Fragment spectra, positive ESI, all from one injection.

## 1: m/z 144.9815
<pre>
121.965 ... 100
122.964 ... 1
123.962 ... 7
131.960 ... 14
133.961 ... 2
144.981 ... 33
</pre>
Reads as inorganic or metal-containing ion. (p = 0.80). Elutes at 794 s.

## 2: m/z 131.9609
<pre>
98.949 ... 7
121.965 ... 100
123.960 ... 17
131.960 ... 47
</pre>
Reads as inorganic or metal-containing ion. This scan alone may not settle the call. (p = 0.70). Elutes at 795 s.

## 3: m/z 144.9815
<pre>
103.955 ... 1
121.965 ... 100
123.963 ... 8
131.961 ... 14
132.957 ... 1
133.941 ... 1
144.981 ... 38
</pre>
Reads as inorganic or metal-containing ion. (p = 0.80). Elutes at 795 s.

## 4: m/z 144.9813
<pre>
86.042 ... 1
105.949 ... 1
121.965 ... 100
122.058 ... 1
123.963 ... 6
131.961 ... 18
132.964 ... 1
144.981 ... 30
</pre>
Reads as inorganic or metal-containing ion. (p = 0.80). Elutes at 795 s.

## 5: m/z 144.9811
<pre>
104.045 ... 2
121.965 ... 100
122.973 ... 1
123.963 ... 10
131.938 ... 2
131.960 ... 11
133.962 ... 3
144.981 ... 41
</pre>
Reads as inorganic or metal-containing ion. (p = 0.80). Elutes at 796 s.

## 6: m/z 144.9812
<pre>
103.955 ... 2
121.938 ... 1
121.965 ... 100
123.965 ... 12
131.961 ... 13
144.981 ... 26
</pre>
Reads as inorganic or metal-containing ion. (p = 0.80). Elutes at 797 s.

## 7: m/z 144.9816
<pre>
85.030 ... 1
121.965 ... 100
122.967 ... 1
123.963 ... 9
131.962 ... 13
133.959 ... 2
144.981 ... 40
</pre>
Reads as inorganic or metal-containing ion. (p = 0.80). Elutes at 797 s.

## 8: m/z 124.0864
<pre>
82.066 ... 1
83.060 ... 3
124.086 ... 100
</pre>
Ion formula C6H10N3+; adduct and structure open. This scan alone may not settle the call. (p = 0.98). Elutes at 798 s.
Fragment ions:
- 124.086 = precursor
- 83.060 = C4H7N2+ loss of C2H3N
- 82.066 = C5H8N+ loss of CH2N2

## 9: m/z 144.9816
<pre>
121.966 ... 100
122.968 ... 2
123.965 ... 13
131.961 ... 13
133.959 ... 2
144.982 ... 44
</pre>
Reads as inorganic or metal-containing ion. (p = 0.80). Elutes at 798 s.

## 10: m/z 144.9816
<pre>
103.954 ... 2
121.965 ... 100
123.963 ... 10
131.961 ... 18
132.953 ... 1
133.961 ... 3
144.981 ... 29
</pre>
Reads as inorganic or metal-containing ion. (p = 0.80). Elutes at 799 s.

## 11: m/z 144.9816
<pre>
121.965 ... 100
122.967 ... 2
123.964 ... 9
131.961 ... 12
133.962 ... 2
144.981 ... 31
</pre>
Reads as inorganic or metal-containing ion. (p = 0.80). Elutes at 800 s.

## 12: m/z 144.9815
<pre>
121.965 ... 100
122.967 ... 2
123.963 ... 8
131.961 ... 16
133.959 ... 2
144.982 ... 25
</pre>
Reads as inorganic or metal-containing ion. (p = 0.80). Elutes at 801 s.

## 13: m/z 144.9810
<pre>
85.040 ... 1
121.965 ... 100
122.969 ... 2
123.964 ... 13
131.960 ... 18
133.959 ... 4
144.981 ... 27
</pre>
Reads as inorganic or metal-containing ion. (p = 0.80). Elutes at 801 s.

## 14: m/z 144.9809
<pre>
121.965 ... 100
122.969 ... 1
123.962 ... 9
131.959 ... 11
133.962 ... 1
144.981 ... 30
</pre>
Reads as inorganic or metal-containing ion. (p = 0.80). Elutes at 802 s.

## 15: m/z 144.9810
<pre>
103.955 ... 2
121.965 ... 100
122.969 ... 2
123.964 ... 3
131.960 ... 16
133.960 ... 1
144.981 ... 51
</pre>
Reads as inorganic or metal-containing ion. (p = 0.80). Elutes at 802 s.

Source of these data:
Sample origin: Citrus medica
Mass spectrometer: maXis 4G
Material: leaf
Strain: Citron
Extract: ethanol
Project: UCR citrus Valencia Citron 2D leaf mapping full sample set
